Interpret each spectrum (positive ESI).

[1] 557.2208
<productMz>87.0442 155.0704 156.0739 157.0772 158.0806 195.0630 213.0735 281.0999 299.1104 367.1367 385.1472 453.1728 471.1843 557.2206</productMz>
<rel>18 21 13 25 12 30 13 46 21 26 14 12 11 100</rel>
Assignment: Likely formula C24H38O13 ([M+Na]+, ion C24H38NaO13+). A better scan would help confirm this. Estimated probability 0.93. Retention time: 8.2 min.
Fragment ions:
87.0442 = C4H7O2+
155.0704 = C8H11O3+
195.0630 = C8H12NaO4+
213.0735 = C8H14NaO5+
281.0999 = C12H18NaO6+
299.1104 = C12H20NaO7+
367.1367 = C16H24NaO8+
385.1472 = C16H26NaO9+
453.1728 = C20H30NaO10+
471.1843 = C20H32NaO11+
557.2206 = C24H38NaO13+ precursor
Possible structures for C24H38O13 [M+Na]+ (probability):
CC(O)CC(=O)OC(C)CC(=O)OC(C)CC(=O)OC(C)CC(=O)OC(C)CC(=O)OC(C)CC(=O)O 0.47
none of these 0.53

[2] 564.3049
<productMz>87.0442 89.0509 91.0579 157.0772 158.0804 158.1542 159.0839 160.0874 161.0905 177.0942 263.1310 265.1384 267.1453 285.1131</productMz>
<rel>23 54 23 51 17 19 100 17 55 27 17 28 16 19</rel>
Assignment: Low-mass fragments fit 158.1542 C9H20NO+, 87.0442 C4H7O2+. Retention time: 8.2 min.

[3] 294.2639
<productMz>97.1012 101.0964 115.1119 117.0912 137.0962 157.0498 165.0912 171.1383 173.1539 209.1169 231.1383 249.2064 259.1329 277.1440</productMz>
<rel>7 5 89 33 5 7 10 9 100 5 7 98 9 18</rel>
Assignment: Likely formula C15H32O4 ([M+NH4]+, ion C15H36NO4+). Estimated probability 0.89. Retention time: 8.2 min.
Fragment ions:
97.1012 = C7H13+
101.0964 = C6H13O+
115.1119 = C7H15O+
117.0912 = C6H13O2+
137.0962 = C9H13O+
249.2064 = C13H29O4+
Possible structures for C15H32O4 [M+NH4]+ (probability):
1-[2-[2-(2-ethoxypropoxy)propoxy]propoxy]butane, CCCCOCC(C)OCC(C)OCC(C)OCC 0.11
none of these 0.89

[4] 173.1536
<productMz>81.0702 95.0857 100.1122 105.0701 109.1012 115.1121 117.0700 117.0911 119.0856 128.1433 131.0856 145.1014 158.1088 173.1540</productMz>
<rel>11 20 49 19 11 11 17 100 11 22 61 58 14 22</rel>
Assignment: Likely formula C10H20O2 ([M+H]+, ion C10H21O2+). Retention time: 8.2 min.

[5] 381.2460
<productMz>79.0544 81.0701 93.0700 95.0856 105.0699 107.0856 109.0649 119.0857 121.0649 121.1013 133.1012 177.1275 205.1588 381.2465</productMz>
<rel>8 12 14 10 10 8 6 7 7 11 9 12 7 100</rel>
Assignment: Tentative formulas, best first: C22H37O3S+ 0.55. Under C22H37O3S+: peaks explained: 205.1588 C14H21O+, 177.1275 C12H17O+, 133.1012 C10H13+, 121.1013 C9H13+, 121.0649 C8H9O+, 119.0857 C9H11+, 109.0649 C7H9O+, 107.0856 C8H11+, 105.0699 C8H9+, 95.0856 C7H11+, 93.0700 C7H9+, 81.0701 C6H9+, 79.0544 C6H7+. Retention time: 8.3 min.

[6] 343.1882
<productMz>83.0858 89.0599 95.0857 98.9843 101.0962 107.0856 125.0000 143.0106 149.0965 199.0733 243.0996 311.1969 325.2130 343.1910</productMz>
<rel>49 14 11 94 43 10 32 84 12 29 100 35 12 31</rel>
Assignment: Tentatively bis(2-butoxyethyl) 2-hydroxyethyl phosphate, CCCCOCCOP(=O)(OCCO)OCCOCCCC (C14H31O7P, [M+H]+). Class: Organic phosphoric acids and derivatives. Estimated probability 0.59. Retention time: 8.3 min.
Fragment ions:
83.0858 = C6H11+
89.0599 = C4H9O2+
95.0857 = C7H11+
98.9843 = H4O4P+
101.0962 = C6H13O+
107.0856 = C8H11+
125.0000 = C2H6O4P+
143.0106 = C2H8O5P+
149.0965 = C10H13O+
199.0733 = C6H16O5P+
243.0996 = C8H20O6P+
343.1910 = C14H32O7P+ precursor
Possible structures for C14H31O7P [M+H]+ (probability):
bis(2-butoxyethyl) 2-hydroxyethyl phosphate, CCCCOCCOP(=O)(OCCO)OCCOCCCC 0.59
CCCCOCCOCCOP(=O)(O)OCCOCCCC (in silico) 0.05
none of these 0.36

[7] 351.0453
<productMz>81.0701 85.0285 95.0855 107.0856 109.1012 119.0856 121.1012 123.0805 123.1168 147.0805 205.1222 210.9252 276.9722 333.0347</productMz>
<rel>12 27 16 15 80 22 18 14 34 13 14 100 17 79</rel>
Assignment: Losses from the precursor: H2O to 333.0347. Tentative formulas, best first: C14H16BrN4O2+ 0.82. If right, neutral C14H15BrN4O2, [M+H]+. Under C14H16BrN4O2+: fragment formulas: 333.0347 C14H14BrN4O+, 276.9722 C10H6BrN4O+, 147.0805 C10H11O+, 123.0805 C8H11O+, 121.1012 C9H13+, 119.0856 C9H11+, 109.1012 C8H13+, 107.0856 C8H11+, 95.0855 C7H11+, 85.0285 C4H5O2+, 81.0701 C6H9+. Retention time: 8.4 min.

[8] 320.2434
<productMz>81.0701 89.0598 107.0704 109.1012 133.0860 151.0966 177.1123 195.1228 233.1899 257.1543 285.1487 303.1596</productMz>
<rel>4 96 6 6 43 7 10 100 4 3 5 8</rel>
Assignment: Likely formula C16H30O5 ([M+NH4]+, ion C16H34NO5+). Estimated probability 0.88. Retention time: 8.4 min.
Fragment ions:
81.0701 = C6H9+
89.0598 = C4H9O2+
107.0704 = C4H11O3+
109.1012 = C8H13+
133.0860 = C6H13O3+
151.0966 = C6H15O4+
177.1123 = C8H17O4+
195.1228 = C8H19O5+
Possible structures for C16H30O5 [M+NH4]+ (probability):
2-[2-[2-(2-octa-2,7-dienoxyethoxy)ethoxy]ethoxy]ethanol, C=CCCCC=CCOCCOCCOCCOCCO 0.18
OCCOCCOCCOCCOC1CCC=CCCC1 (in silico) 0.04
none of these 0.78

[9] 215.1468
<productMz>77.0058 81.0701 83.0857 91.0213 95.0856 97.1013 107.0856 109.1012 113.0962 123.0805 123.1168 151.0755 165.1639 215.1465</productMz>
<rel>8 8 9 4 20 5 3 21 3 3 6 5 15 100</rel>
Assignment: Likely formula C12H22OS ([M+H]+, ion C12H23OS+). Estimated probability 0.88. Retention time: 8.5 min.
Fragment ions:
77.0058 = C2H5OS+
81.0701 = C6H9+
83.0857 = C6H11+
91.0213 = C3H7OS+
95.0856 = C7H11+
97.1013 = C7H13+
107.0856 = C8H11+
109.1012 = C8H13+
113.0962 = C7H13O+
123.0805 = C8H11O+
123.1168 = C9H15+
165.1639 = C12H21+
215.1465 = C12H23OS+ precursor

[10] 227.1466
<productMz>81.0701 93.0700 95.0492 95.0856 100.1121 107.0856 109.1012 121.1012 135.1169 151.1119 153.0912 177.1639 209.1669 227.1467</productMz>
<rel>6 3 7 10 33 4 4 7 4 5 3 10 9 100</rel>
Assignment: Likely formula C13H22OS ([M+H]+, ion C13H23OS+). A better scan would help confirm this. Estimated probability 0.82. Retention time: 8.5 min.
Fragment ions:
81.0701 = C6H9+
93.0700 = C7H9+
95.0492 = C6H7O+
95.0856 = C7H11+
107.0856 = C8H11+
109.1012 = C8H13+
121.1012 = C9H13+
135.1169 = C10H15+
151.1119 = C10H15O+
177.1639 = C13H21+
227.1467 = C13H23OS+ precursor

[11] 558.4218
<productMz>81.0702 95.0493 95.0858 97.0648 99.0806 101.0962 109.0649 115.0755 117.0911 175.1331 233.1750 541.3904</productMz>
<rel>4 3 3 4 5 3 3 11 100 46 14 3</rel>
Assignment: Tentatively PPG (9), CC(O)COC(C)COC(C)COC(C)COC(C)COC(C)COC(C)COC(C)COC(C)CO (C27H56O10, [M+NH4]+). Estimated probability 0.65. Retention time: 8.6 min.
Fragment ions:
97.0648 = C6H9O+
99.0806 = C6H11O+
115.0755 = C6H11O2+
117.0911 = C6H13O2+
175.1331 = C9H19O3+
233.1750 = C12H25O4+
Possible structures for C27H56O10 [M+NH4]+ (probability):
PPG (9), CC(O)COC(C)COC(C)COC(C)COC(C)COC(C)COC(C)COC(C)COC(C)CO 0.65
none of these 0.35

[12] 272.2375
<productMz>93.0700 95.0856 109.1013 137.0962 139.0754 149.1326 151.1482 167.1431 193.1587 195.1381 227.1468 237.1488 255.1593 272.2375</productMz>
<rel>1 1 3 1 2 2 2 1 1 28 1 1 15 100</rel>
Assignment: Low-mass fragments fit 151.1482 C11H19+, 149.1326 C11H17+, 109.1013 C8H13+, 93.0700 C7H9+. Retention time: 8.6 min.

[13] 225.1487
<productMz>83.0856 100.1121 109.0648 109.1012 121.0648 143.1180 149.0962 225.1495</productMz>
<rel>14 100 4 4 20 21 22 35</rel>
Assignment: Composition C13H21O3+; not identified further. A better scan would help confirm this. Retention time: 8.6 min.

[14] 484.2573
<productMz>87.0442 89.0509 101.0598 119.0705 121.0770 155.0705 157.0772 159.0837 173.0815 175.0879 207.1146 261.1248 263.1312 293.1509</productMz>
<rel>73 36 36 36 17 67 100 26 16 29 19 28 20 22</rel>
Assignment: Ion formula probably C21H42NO9S+. A better scan would help confirm this. Retention time: 8.6 min.

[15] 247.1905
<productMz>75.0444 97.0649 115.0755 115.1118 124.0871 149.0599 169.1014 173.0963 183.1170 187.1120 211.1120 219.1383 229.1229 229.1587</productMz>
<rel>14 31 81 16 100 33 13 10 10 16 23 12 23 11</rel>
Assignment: Composition C13H27O4+; not identified further. This ion alone may not settle the call. Retention time: 8.7 min.

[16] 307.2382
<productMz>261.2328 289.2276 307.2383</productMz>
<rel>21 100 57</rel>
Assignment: Likely formula C18H30N2O2 ([M+H]+, ion C18H31N2O2+). Estimated probability 0.80. Retention time: 8.8 min.
Fragment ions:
261.2328 = C17H29N2+
289.2276 = C18H29N2O+
307.2383 = C18H31N2O2+ precursor

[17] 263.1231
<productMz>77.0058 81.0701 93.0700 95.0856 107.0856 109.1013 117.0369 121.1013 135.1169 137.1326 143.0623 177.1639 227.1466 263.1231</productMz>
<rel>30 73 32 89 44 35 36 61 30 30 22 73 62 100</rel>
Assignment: Ion formula probably C13H24ClOS+. Estimated probability 0.53. Retention time: 8.9 min.
Fragment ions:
77.0058 = C2H5OS+
81.0701 = C6H9+
93.0700 = C7H9+
95.0856 = C7H11+
107.0856 = C8H11+
109.1013 = C8H13+
117.0369 = C5H9OS+
121.1013 = C9H13+
135.1169 = C10H15+
137.1326 = C10H17+
143.0623 = C8H12Cl+
177.1639 = C13H21+
227.1466 = C13H23OS+
263.1231 = C13H24ClOS+ precursor

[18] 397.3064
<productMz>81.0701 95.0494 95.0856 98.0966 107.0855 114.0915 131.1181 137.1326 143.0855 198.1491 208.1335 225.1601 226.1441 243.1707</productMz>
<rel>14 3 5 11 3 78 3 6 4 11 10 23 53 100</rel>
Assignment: Likely formula C22H40N2O4 ([M+H]+, ion C22H41N2O4+). Class: Fatty Acyls. Estimated probability 0.86. Retention time: 8.9 min.
Fragment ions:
81.0701 = C6H9+
95.0856 = C7H11+
98.0966 = C6H12N+
114.0915 = C6H12NO+
137.1326 = C10H17+
198.1491 = C11H20NO2+
208.1335 = C12H18NO2+
225.1601 = C12H21N2O2+
226.1441 = C12H20NO3+
243.1707 = C12H23N2O3+

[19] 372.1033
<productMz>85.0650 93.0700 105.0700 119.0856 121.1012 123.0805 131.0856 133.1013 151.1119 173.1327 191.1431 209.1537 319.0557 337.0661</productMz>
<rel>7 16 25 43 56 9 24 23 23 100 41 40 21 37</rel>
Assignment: Losses from the precursor: H2O + NH3 to 337.0661. Low-mass fragments fit 151.1119 C10H15O+, 133.1013 C10H13+, 131.0856 C10H11+, 123.0805 C8H11O+, 121.1012 C9H13+, 119.0856 C9H11+, 105.0700 C8H9+, 93.0700 C7H9+, 85.0650 C5H9O+. Tentative formulas, best first: C17H23ClNO4S+ 0.12. Retention time: 8.9 min.

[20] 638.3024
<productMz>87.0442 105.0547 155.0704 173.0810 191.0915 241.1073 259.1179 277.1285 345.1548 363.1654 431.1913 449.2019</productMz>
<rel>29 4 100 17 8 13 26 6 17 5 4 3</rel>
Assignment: Likely CC(O)CC(=O)OC(C)CC(=O)OC(C)CC(=O)OC(C)CC(=O)OC(C)CC(=O)OC(C)CC(=O)OC(C)CC(=O)O (C28H44O15, [M+NH4]+). Estimated probability 0.75. Retention time: 8.9 min.
Fragment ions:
87.0442 = C4H7O2+
105.0547 = C4H9O3+
155.0704 = C8H11O3+
173.0810 = C8H13O4+
191.0915 = C8H15O5+
241.1073 = C12H17O5+
259.1179 = C12H19O6+
277.1285 = C12H21O7+
345.1548 = C16H25O8+
363.1654 = C16H27O9+
431.1913 = C20H31O10+
Possible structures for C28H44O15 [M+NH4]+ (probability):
CC(O)CC(=O)OC(C)CC(=O)OC(C)CC(=O)OC(C)CC(=O)OC(C)CC(=O)OC(C)CC(=O)OC(C)CC(=O)O 0.75
none of these 0.25

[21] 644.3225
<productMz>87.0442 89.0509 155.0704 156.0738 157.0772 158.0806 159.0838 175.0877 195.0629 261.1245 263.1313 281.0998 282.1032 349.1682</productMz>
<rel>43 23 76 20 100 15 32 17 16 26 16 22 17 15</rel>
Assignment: Low-mass fragments fit 155.0704 C8H11O3+, 87.0442 C4H7O2+. Retention time: 8.9 min.

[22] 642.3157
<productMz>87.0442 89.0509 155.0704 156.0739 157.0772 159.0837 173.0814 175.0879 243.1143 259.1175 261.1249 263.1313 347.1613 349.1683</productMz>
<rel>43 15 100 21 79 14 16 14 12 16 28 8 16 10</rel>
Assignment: Low-mass fragments fit 173.0814 C8H13O4+, 155.0704 C8H11O3+, 87.0442 C4H7O2+. Retention time: 8.9 min.

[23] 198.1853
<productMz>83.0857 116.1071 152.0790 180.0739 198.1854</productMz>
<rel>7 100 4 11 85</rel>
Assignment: Tentatively N-cyclohexylhexanamide, CCCCCC(=O)NC1CCCCC1 (C12H23NO, [M+H]+). Estimated probability 0.59. Retention time: 9.0 min.
Fragment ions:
83.0857 = C6H11+
116.1071 = C6H14NO+
198.1854 = C12H24NO+ precursor
Possible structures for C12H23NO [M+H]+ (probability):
N-cyclohexylhexanamide, CCCCCC(=O)NC1CCCCC1 0.59
none of these 0.41

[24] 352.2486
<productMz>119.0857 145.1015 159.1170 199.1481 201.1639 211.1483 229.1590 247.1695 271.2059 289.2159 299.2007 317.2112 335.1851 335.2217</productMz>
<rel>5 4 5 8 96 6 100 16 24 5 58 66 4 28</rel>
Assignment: Likely formula C20H30O4 ([M+NH4]+, ion C20H34NO4+). Estimated probability 0.99. Retention time: 9.0 min.
Fragment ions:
119.0857 = C9H11+
145.1015 = C11H13+
159.1170 = C12H15+
201.1639 = C15H21+
247.1695 = C16H23O2+
271.2059 = C19H27O+
289.2159 = C19H29O2+
299.2007 = C20H27O2+
317.2112 = C20H29O3+
335.2217 = C20H31O4+

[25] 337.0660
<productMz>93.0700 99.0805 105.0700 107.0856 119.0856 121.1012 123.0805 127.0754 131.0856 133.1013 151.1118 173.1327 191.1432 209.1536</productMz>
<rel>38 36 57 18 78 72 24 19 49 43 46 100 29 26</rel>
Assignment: Low-mass fragments fit 133.1013 C10H13+, 131.0856 C10H11+, 127.0754 C7H11O2+, 123.0805 C8H11O+, 121.1012 C9H13+, 119.0856 C9H11+, 107.0856 C8H11+, 105.0700 C8H9+, 99.0805 C6H11O+, 93.0700 C7H9+. Tentative formulas, best first: C14H18BrN4O+ 0.10; C17H18ClO3S+ 0.08. Retention time: 9.1 min.

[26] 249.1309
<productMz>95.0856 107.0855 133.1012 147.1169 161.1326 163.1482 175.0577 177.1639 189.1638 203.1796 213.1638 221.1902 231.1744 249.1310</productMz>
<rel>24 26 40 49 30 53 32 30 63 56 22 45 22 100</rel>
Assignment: Ion formula probably C15H21OS+. A better scan would help confirm this. Estimated probability 0.90. Retention time: 9.1 min.
Fragment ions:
95.0856 = C7H11+
107.0855 = C8H11+
133.1012 = C10H13+
147.1169 = C11H15+
161.1326 = C12H17+
163.1482 = C12H19+
175.0577 = C11H11S+
177.1639 = C13H21+
189.1638 = C14H21+
249.1310 = C15H21OS+ precursor

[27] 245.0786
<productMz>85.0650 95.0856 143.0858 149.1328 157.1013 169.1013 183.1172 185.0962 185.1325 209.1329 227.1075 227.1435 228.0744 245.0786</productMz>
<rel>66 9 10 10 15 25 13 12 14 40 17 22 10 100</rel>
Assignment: Ion formula probably C12H14NaO4+. A better scan would help confirm this. Retention time: 9.1 min.

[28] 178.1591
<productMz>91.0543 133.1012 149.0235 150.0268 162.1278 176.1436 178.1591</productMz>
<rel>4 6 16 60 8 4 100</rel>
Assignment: Composition C12H20N+; not identified further. Retention time: 9.2 min.

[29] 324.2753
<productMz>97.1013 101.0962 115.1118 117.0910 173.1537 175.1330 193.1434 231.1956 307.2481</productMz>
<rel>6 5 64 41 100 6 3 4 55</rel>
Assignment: Losses from the precursor: NH3 to 307.2481. Low-mass fragments fit 117.0910 C6H13O2+, 115.1118 C7H15O+, 101.0962 C6H13O+, 97.1013 C7H13+. Retention time: 9.2 min.

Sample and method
Source given for the study: environmental samples
MS platform: Q Exactive
Study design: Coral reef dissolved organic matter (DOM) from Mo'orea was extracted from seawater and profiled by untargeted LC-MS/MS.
Material: seawater DOM (PPL extract)
Setting: coral reef, Mo'orea
Method: Q Exactive LC-MS/MS, PPL extract
Study: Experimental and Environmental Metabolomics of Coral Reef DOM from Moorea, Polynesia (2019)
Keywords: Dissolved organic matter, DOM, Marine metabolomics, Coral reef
